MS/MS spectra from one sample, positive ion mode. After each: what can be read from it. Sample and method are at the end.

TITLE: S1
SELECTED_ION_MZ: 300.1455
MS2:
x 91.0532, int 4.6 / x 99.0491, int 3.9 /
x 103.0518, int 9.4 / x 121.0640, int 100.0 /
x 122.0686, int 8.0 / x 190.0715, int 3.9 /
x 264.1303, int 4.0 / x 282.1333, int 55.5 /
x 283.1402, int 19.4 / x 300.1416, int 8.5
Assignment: Best ion formula, uncertain: C14H22NO6+. A better scan would help confirm this. Eluted at 0.6 min.

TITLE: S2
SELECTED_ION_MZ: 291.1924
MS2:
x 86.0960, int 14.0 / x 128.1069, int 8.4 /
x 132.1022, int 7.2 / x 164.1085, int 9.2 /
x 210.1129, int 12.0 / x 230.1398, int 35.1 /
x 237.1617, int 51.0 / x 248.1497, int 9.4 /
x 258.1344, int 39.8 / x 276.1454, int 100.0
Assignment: Best ion formula, uncertain: C13H27N2O5+. A better scan would help confirm this. Some main peaks are unassigned, so the spectrum may be mixed. Eluted at 0.8 min.

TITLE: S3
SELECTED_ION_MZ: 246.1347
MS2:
x 84.0813, int 16.2, ion C5H10N+ / x 87.0311, int 18.5 /
x 126.0912, int 19.8, ion C7H12NO+ / x 145.0748, int 23.0 /
x 182.1190, int 11.2 / x 200.1294, int 100.0, ion C10H18NO3+ (loss of CH2O2) /
x 218.1399, int 14.3, ion C10H20NO4+ (loss of CO) / x 228.1246, int 51.7, ion C11H18NO4+ (loss of H2O) /
x 230.1359, int 12.6 / x 246.1350, int 74.9, ion C11H20NO5+ (precursor)
Assignment: Ion formula C11H20NO5+; adduct and structure open. A better scan would help confirm this. Eluted at 0.6 min.

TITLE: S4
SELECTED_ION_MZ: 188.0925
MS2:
x 82.0648, int 11.9, ion C5H8N+ / x 86.0582, int 7.5 /
x 100.0762, int 11.9, ion C5H10NO+ (loss of C3H4O3) / x 101.0600, int 11.2, ion C5H9O2+ (loss of C3H5NO2) /
x 118.0829, int 15.0 / x 126.0550, int 9.0, ion C6H8NO2+ (loss of C2H6O2) /
x 128.0710, int 19.4, ion C6H10NO2+ (loss of C2H4O2) / x 145.0973, int 7.6 /
x 146.0807, int 100.0, ion C6H12NO3+ (loss of C2H2O) / x 188.0940, int 10.7, ion C8H14NO4+ (precursor)
Assignment: C8H14NO4+; most likely C8H13NO4 as [M+H]+. No structure assigned. A better scan would help confirm this. Eluted at 0.6 min.

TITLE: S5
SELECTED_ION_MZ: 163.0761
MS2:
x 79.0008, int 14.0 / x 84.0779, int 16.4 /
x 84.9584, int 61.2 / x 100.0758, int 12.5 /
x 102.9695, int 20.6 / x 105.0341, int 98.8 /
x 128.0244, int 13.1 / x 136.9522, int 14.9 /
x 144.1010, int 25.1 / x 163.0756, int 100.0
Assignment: Best ion formula, uncertain: C10H11O2+. Some main peaks are unassigned, so the spectrum may be mixed. Eluted at 0.8 min.

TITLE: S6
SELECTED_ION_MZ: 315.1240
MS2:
x 105.0333, int 28.4, ion C7H5O+ / x 106.0346, int 9.2 /
x 119.0491, int 9.8, ion C8H7O+ / x 123.0421, int 7.0 /
x 149.0598, int 100.0, ion C9H9O2+ / x 150.0659, int 11.7 /
x 196.0959, int 13.8 / x 250.1092, int 10.7 /
x 278.1012, int 12.6 / x 296.1149, int 23.1
Assignment: C18H19O5+; most likely C18H18O5 as [M+H]+. No structure assigned. Eluted at 0.6 min.
Possible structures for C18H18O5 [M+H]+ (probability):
- Diethylene glycol dibenzoate, O=C(OCCOCCOC(=O)c1ccccc1)c1ccccc1, p=29%
- not listed, p=71%

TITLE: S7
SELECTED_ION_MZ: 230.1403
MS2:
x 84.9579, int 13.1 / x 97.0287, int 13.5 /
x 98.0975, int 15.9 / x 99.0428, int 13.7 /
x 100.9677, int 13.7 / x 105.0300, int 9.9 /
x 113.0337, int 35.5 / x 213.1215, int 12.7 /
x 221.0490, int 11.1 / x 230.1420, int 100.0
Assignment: Mass differences fit C5H8O4 to 98.0975. By mass alone: 98.0975 C6H12N+, 97.0287 C5H5O2+. Formula: undetermined. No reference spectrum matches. Eluted at 0.7 min.

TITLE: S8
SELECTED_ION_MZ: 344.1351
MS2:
x 119.0499, int 16.2, ion C8H7O+ / x 123.0438, int 31.8, ion C7H7O2+ /
x 132.1025, int 23.1, ion C6H14NO2+ / x 136.0761, int 31.5, ion C8H10NO+ /
x 148.0765, int 22.9, ion C9H10NO+ / x 165.0544, int 15.9, ion C9H9O3+ /
x 280.1185, int 21.8, ion C14H18NO5+ (loss of CH2O2 + H2O) / x 308.1134, int 58.0, ion C15H18NO6+ (loss of 2 H2O) /
x 326.1239, int 100.0, ion C15H20NO7+ (loss of H2O) / x 327.1261, int 17.8
Assignment: Likely N-Fructosyl tyrosine, O=C(O)C(Cc1ccc(O)cc1)NCC1(O)OC(CO)C(O)C1O or a close isomer (C15H21NO8, [M+H]+). Class: Carboxylic acids and derivatives. Eluted at 0.6 min.
Possible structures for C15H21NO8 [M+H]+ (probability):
- N-(1-deoxy-fructopyranos-1-yl)-tyrosine betaine, O=C(O)C(Cc1ccc(O)cc1)NCC1(O)OCC(O)C(O)C1O, p=18%
- N-Fructosyl tyrosine, O=C(O)C(Cc1ccc(O)cc1)NCC1(O)OC(CO)C(O)C1O, p=17%
- O=C(O)C(Cc1ccc(O)cc1)NCC(=O)C(O)C(O)C(O)CO, p=3%
- not listed, p=62%

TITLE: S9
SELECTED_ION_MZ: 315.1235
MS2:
x 105.0331, int 28.4, ion C7H5O+ / x 149.0601, int 100.0, ion C9H9O2+ /
x 150.0644, int 8.8 / x 165.0536, int 5.6 /
x 169.0369, int 7.8 / x 250.1092, int 8.4 /
x 268.1152, int 3.3 / x 278.1075, int 5.0 /
x 279.1053, int 3.1 / x 296.1136, int 20.7
Assignment: Tentatively Diethylene glycol dibenzoate, O=C(OCCOCCOC(=O)c1ccccc1)c1ccccc1 (C18H18O5, [M+H]+). Eluted at 0.7 min.
Possible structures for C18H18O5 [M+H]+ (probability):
- Diethylene glycol dibenzoate, O=C(OCCOCCOC(=O)c1ccccc1)c1ccccc1, p=59%
- 2,2'-[Oxybis(2,1-ethanediyloxy)]dibenzaldehyde, O=Cc1ccccc1OCCOCCOc1ccccc1C=O, p=7%
- not listed, p=34%

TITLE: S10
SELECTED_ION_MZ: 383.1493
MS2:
x 104.0516, int 22.2 / x 164.0710, int 21.7, ion C9H10NO2+ /
x 212.0783, int 14.2 / x 216.0878, int 22.8, ion C9H14NO5+ /
x 221.0938, int 42.1 / x 248.0969, int 12.6, ion C10H18NO4S+ /
x 299.1073, int 60.9, ion C13H19N2O4S+ (loss of CH8O4) / x 329.1168, int 37.0, ion C14H21N2O5S+ (loss of 3 H2O) /
x 347.1261, int 100.0, ion C14H23N2O6S+ (loss of 2 H2O) / x 365.1378, int 51.1, ion C14H25N2O7S+ (loss of H2O)
Assignment: Best ion formula, uncertain: C14H27N2O8S+. Eluted at 0.6 min.
Possible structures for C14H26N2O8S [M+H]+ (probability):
- CSCCC(NCC(=O)C(O)C(O)C(O)CO)C(=O)NC(C)C(=O)O (in silico), p=11%
- not listed, p=89%

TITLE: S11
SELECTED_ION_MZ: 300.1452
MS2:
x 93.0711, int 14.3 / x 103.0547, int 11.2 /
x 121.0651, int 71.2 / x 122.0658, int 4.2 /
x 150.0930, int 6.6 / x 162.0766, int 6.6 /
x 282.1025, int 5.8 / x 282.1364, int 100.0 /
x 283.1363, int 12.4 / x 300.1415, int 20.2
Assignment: Best ion formula, uncertain: C14H22NO6+. A better scan would help confirm this. Eluted at 0.7 min.

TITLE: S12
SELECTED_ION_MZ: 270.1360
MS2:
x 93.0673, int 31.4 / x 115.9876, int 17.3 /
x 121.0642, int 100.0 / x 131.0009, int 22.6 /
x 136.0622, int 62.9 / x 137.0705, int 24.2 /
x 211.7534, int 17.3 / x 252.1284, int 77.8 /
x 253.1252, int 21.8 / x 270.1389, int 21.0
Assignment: Best ion formula, uncertain: C14H16N5O+. A better scan would help confirm this. Eluted at 0.8 min.

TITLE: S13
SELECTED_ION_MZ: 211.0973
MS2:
x 77.0406, int 8.8 / x 81.0352, int 8.4 /
x 97.0667, int 15.3 / x 105.0332, int 100.0, ion C7H5O+ /
x 122.0641, int 12.2 / x 149.0609, int 88.3, ion C9H9O2+ (loss of C2H6O2) /
x 150.0605, int 11.4 / x 163.0696, int 8.3 /
x 192.1045, int 21.9 / x 200.0201, int 7.4
Assignment: C11H15O4+; most likely C11H14O4 as [M+H]+. No structure assigned. Class: Benzene and substituted derivatives. Eluted at 0.7 min.
Possible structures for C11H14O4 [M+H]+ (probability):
- 2-(2-Hydroxyethoxy)ethyl benzoate, O=C(OCCOCCO)c1ccccc1, p=38%
- 2-(methoxymethoxy)ethyl benzoate, COCOCCOC(=O)c1ccccc1, p=20%
- not listed, p=42%

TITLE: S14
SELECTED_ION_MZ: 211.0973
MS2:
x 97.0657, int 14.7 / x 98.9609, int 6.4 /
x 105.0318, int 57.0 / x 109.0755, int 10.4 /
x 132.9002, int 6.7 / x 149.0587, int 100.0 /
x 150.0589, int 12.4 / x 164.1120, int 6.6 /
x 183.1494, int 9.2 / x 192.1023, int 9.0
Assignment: C11H15O4+; most likely C11H14O4 as [M+H]+. No structure assigned. Eluted at 0.7 min.

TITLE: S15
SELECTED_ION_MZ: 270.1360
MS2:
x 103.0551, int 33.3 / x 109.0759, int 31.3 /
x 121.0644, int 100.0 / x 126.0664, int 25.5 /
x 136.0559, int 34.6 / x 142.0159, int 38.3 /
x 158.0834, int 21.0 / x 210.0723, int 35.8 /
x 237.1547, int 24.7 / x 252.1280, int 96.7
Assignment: Best ion formula, uncertain: C14H16N5O+. A better scan would help confirm this. Eluted at 0.8 min.

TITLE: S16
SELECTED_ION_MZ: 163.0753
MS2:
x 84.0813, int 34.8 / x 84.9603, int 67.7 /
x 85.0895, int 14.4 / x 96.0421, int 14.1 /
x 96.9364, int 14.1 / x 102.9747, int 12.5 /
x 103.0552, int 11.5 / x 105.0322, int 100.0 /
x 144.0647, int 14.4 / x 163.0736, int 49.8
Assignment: By mass alone: 103.0552 C8H7+, 84.0813 C5H10N+. Formula: undetermined. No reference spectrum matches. Eluted at 0.8 min.

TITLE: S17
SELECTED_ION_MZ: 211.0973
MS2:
x 81.9699, int 6.8 / x 97.0658, int 13.9, ion C6H9O+ /
x 105.0318, int 36.1 / x 105.9257, int 6.6 /
x 127.0622, int 6.6 / x 149.0610, int 100.0, ion C9H9O2+ (loss of C2H6O2) /
x 150.0633, int 21.4 / x 163.1284, int 7.9 /
x 181.1120, int 6.6 / x 192.1074, int 12.4
Assignment: C11H15O4+; most likely C11H14O4 as [M+H]+. No structure assigned. A better scan would help confirm this. Eluted at 0.7 min.
Possible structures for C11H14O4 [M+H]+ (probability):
- 2-(2-Hydroxyethoxy)ethyl benzoate, O=C(OCCOCCO)c1ccccc1, p=31%
- 2-(methoxymethoxy)ethyl benzoate, COCOCCOC(=O)c1ccccc1, p=16%
- not listed, p=53%

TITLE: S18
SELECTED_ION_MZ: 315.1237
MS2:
x 105.0341, int 21.9, ion C7H5O+ / x 123.0461, int 9.8 /
x 148.9566, int 3.0 / x 149.0599, int 100.0, ion C9H9O2+ /
x 150.0608, int 7.3 / x 165.0581, int 6.7 /
x 169.0359, int 5.1 / x 250.0980, int 6.2 /
x 278.1007, int 6.6 / x 296.1124, int 11.7
Assignment: C18H19O5+; most likely C18H18O5 as [M+H]+. No structure assigned. Eluted at 0.7 min.
Possible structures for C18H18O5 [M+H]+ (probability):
- Diethylene glycol dibenzoate, O=C(OCCOCCOC(=O)c1ccccc1)c1ccccc1, p=34%
- not listed, p=66%

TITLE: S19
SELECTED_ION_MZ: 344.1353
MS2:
x 105.0330, int 16.9, ion C7H5O+ / x 107.0488, int 17.1, ion C7H7O+ /
x 119.0497, int 17.3, ion C8H7O+ / x 123.0441, int 23.7, ion C7H7O2+ /
x 136.0766, int 21.7, ion C8H10NO+ / x 182.0827, int 14.6 /
x 280.1196, int 24.8, ion C14H18NO5+ (loss of CH2O2 + H2O) / x 308.1154, int 52.2 /
x 326.1252, int 100.0, ion C15H20NO7+ (loss of H2O) / x 327.1270, int 14.3
Assignment: Likely N-Fructosyl tyrosine, O=C(O)C(Cc1ccc(O)cc1)NCC1(O)OC(CO)C(O)C1O or a close isomer (C15H21NO8, [M+H]+). Class: Carboxylic acids and derivatives. Eluted at 0.6 min.
Possible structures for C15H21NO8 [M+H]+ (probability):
- N-(1-deoxy-fructopyranos-1-yl)-tyrosine betaine, O=C(O)C(Cc1ccc(O)cc1)NCC1(O)OCC(O)C(O)C1O, p=18%
- N-Fructosyl tyrosine, O=C(O)C(Cc1ccc(O)cc1)NCC1(O)OC(CO)C(O)C1O, p=17%
- O=C(O)C(Cc1ccc(O)cc1)NCC(=O)C(O)C(O)C(O)CO, p=3%
- not listed, p=62%

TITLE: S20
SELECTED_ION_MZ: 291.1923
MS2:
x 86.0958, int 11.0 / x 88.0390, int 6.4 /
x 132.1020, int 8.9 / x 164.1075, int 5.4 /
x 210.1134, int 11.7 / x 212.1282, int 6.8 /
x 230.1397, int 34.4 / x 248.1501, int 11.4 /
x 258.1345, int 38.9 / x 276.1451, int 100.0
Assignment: By mass alone: 88.0390 C3H6NO2+, 86.0958 C5H12N+. Formula: undetermined. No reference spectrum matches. Eluted at 0.7 min.

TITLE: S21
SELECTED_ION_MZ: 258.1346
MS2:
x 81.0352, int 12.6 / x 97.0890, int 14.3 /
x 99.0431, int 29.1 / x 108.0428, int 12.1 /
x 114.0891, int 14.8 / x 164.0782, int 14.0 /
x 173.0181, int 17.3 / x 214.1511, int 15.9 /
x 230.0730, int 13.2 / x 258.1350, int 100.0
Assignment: Formula: undetermined. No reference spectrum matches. Eluted at 0.8 min.

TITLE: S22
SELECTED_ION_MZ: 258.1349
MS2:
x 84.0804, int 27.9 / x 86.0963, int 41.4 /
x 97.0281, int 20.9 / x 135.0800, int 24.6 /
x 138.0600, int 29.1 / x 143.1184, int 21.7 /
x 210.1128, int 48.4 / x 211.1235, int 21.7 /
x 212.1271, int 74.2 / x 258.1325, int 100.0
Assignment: Best ion formula, uncertain: C12H20NO5+. Eluted at 0.7 min.

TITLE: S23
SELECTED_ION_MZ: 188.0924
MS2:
x 82.0648, int 13.6, ion C5H8N+ / x 83.0511, int 6.1 /
x 100.0759, int 8.2, ion C5H10NO+ (loss of C3H4O3) / x 101.0580, int 13.1 /
x 118.0849, int 8.5 / x 128.0701, int 25.9, ion C6H10NO2+ (loss of C2H4O2) /
x 142.1225, int 81.1 / x 146.0817, int 100.0, ion C6H12NO3+ (loss of C2H2O) /
x 170.0822, int 6.3, ion C8H12NO3+ (loss of H2O) / x 188.0944, int 26.1
Assignment: C8H14NO4+; most likely C8H13NO4 as [M+H]+. No structure assigned. A better scan would help confirm this. Eluted at 0.7 min.

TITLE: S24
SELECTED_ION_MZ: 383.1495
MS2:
x 104.0519, int 15.0 / x 156.0652, int 9.0, ion C7H10NO3+ /
x 216.0906, int 20.5, ion C12H12N2O2+• / x 221.0957, int 23.0, ion C8H17N2O3S+ /
x 230.0849, int 9.7, ion C10H16NO3S+ / x 248.0947, int 12.2, ion C10H18NO4S+ /
x 299.1083, int 73.5 / x 329.1176, int 29.9, ion C14H21N2O5S+ (loss of 3 H2O) /
x 347.1267, int 100.0, ion C14H23N2O6S+ (loss of 2 H2O) / x 365.1411, int 27.1
Assignment: Best ion formula, uncertain: C14H27N2O8S+. Eluted at 0.6 min.
Possible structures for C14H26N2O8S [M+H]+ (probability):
- CSCCC(NCC(=O)C(O)C(O)C(O)CO)C(=O)NC(C)C(=O)O (in silico), p=11%
- not listed, p=89%

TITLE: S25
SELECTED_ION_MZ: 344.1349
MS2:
x 119.0497, int 19.2, ion C8H7O+ / x 123.0442, int 28.5, ion C7H7O2+ /
x 136.0767, int 17.8, ion C8H10NO+ / x 148.0749, int 28.5 /
x 182.0827, int 17.0 / x 260.0934, int 16.3, ion C14H14NO4+ (loss of CH8O4) /
x 280.1203, int 19.2 / x 308.1143, int 37.0, ion C15H18NO6+ (loss of 2 H2O) /
x 326.1253, int 100.0, ion C15H20NO7+ (loss of H2O) / x 327.1286, int 15.9
Assignment: Likely N-Fructosyl tyrosine, O=C(O)C(Cc1ccc(O)cc1)NCC1(O)OC(CO)C(O)C1O or a close isomer (C15H21NO8, [M+H]+). Class: Carboxylic acids and derivatives. Eluted at 0.6 min.
Possible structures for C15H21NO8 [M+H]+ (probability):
- N-(1-deoxy-fructopyranos-1-yl)-tyrosine betaine, O=C(O)C(Cc1ccc(O)cc1)NCC1(O)OCC(O)C(O)C1O, p=18%
- N-Fructosyl tyrosine, O=C(O)C(Cc1ccc(O)cc1)NCC1(O)OC(CO)C(O)C1O, p=17%
- O=C(O)C(Cc1ccc(O)cc1)NCC(=O)C(O)C(O)C(O)CO, p=3%
- not listed, p=62%

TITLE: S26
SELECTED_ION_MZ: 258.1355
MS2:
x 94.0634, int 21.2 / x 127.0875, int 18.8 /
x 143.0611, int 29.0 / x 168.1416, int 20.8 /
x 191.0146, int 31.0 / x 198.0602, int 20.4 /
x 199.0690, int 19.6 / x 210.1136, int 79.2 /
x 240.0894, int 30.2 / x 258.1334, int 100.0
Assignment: By mass alone: 143.0611 C9H7N2+. Formula: undetermined. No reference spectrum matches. Eluted at 0.8 min.

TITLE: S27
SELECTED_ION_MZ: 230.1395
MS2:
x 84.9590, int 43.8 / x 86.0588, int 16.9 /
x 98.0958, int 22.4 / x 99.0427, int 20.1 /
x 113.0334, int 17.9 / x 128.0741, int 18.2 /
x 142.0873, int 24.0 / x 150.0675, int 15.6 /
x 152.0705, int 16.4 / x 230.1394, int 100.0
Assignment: C11H20NO4+; most likely C11H19NO4 as [M+H]+. No structure assigned. Eluted at 0.7 min.

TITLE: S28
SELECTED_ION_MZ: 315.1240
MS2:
x 105.0333, int 25.8, ion C7H5O+ / x 123.0433, int 5.9 /
x 148.0800, int 4.4 / x 149.0605, int 100.0, ion C9H9O2+ /
x 169.0362, int 11.7 / x 196.0921, int 5.1 /
x 250.1091, int 7.3 / x 278.1043, int 10.4 /
x 296.1156, int 14.2 / x 297.1095, int 5.5
Assignment: C18H19O5+; most likely C18H18O5 as [M+H]+. No structure assigned. Eluted at 0.7 min.
Possible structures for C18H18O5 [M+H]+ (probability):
- Diethylene glycol dibenzoate, O=C(OCCOCCOC(=O)c1ccccc1)c1ccccc1, p=32%
- 6'-Hydroxyenterolactone, O=C1OCC(Cc2cc(O)ccc2O)C1Cc1cccc(O)c1, p=3%
- not listed, p=65%

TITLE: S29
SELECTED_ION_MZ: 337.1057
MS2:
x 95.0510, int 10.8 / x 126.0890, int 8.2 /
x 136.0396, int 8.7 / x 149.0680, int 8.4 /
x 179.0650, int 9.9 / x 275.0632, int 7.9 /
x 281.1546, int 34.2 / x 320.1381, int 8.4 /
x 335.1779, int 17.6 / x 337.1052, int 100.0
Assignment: Ion formula C18H18NaO5+; adduct and structure open. Another ion of the same compound would help confirm this. Eluted at 0.7 min.

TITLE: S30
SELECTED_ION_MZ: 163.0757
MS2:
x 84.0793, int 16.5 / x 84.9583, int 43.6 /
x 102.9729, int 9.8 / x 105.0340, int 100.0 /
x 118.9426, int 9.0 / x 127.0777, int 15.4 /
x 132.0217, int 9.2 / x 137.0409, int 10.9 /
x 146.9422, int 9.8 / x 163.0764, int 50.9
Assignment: Formula: undetermined. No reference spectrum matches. Eluted at 0.8 min.

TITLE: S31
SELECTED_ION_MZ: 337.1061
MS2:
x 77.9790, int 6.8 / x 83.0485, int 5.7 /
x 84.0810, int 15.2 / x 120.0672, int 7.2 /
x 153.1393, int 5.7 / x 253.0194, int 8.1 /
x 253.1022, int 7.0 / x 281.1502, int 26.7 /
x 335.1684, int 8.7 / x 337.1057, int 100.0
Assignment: By mass alone: 153.1393 C9H17N2+, 84.0810 C5H10N+. Formula: undetermined. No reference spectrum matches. Eluted at 0.7 min.

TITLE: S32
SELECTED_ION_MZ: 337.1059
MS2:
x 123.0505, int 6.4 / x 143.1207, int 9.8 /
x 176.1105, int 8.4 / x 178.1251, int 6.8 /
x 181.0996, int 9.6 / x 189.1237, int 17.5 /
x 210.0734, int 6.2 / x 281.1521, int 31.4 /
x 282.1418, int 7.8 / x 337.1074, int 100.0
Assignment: Best ion formula, uncertain: C18H18NaO5+. Another ion of the same compound would help confirm this. Eluted at 0.7 min.

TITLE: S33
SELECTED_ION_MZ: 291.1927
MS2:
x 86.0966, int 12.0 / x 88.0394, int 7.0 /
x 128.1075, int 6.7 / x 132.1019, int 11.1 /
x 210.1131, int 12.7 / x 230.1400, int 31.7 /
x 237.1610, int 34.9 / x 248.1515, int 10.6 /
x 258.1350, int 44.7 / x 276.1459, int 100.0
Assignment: Mass differences fit 3 H2O to 237.1610. By mass alone: 128.1075 C7H14NO+, 88.0394 C3H6NO2+, 86.0966 C5H12N+. Formula: undetermined. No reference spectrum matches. Eluted at 0.8 min.

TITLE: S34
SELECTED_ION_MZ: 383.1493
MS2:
x 104.0537, int 17.9, ion C4H10NS+ / x 164.0724, int 30.1 /
x 221.0955, int 17.5, ion C8H17N2O3S+ / x 248.0946, int 18.9, ion C10H18NO4S+ /
x 299.1069, int 83.3, ion C13H19N2O4S+ (loss of CH8O4) / x 329.1124, int 30.9 /
x 347.1280, int 100.0, ion C14H23N2O6S+ (loss of 2 H2O) / x 348.1295, int 17.5 /
x 365.1399, int 41.3, ion C14H25N2O7S+ (loss of H2O) / x 366.1400, int 18.5
Assignment: Best ion formula, uncertain: C14H27N2O8S+. Eluted at 0.6 min.
Possible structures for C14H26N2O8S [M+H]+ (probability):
- CSCCC(NCC(=O)C(O)C(O)C(O)CO)C(=O)NC(C)C(=O)O (in silico), p=12%
- not listed, p=88%

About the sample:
Organism: Homo sapiens
Acquired on: maXis
Material: stool
Clinical group: rotavirus vaccine responder
Treatment: antibiotic use: <1 week
Extract: 90% ethanol
Cesarean delivery: No
Project: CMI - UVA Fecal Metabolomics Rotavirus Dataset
